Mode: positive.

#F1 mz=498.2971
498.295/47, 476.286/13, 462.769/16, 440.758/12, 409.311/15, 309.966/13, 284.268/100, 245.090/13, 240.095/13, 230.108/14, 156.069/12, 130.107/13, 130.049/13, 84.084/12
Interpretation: Ranked ion formulas (unconfirmed): C26H45NO6P+ 0.22. Eluted at 313 s.

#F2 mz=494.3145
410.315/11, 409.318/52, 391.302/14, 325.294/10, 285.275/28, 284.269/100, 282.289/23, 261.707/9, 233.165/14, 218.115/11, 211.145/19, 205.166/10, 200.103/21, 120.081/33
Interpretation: Unknown. Eluted at 320 s.

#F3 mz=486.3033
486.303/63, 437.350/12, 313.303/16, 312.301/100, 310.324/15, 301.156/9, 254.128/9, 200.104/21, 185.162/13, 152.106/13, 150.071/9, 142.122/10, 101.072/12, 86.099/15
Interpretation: Fragments with one fitting formula: 101.072 C4H9N2O+. Eluted at 331 s.

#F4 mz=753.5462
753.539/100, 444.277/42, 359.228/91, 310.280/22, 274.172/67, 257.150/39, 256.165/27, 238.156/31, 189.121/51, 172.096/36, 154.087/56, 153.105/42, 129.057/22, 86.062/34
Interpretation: No annotation. Eluted at 363 s.

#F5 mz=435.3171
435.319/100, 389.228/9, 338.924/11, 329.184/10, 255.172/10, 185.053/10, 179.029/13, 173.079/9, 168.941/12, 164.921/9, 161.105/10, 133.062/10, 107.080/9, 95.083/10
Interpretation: Ion formula probably C23H44N2NaO4+. Another ion of the same compound would help confirm this. Eluted at 408 s.

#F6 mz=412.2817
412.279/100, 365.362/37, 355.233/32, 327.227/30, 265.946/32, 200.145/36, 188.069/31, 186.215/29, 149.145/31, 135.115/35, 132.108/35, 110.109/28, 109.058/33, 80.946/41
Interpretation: Ion formula probably C24H39NNaO3+. Another ion of the same compound would help confirm this. Much of the strong signal is not assigned to this ion. Eluted at 487 s.

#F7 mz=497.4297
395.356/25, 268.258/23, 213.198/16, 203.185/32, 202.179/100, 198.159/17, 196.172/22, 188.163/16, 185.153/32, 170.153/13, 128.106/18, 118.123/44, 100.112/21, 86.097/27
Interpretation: Fragments with one fitting formula: 118.123 C6H16NO+, 100.112 C6H14N+, 86.097 C5H12N+. Eluted at 525 s.

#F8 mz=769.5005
769.494/13 "precursor", 748.447/11, 515.085/12, 487.280/13, 428.160/11, 373.223/17, 372.936/10, 371.111/11, 266.926/11, 208.899/11, 195.002/100 "C3H9NaO6P+", 191.977/11, 146.905/10, 121.104/11
Interpretation: Ion formula probably C40H75NaO10P+. Eluted at 644 s.

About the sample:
Source given for the study: environmental samples
MS platform: maXis
Preparation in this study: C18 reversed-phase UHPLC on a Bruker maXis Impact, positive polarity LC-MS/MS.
Setting: cave
Material: bacterial isolate
Data set: Cave Bacteria Metabolic Profiling
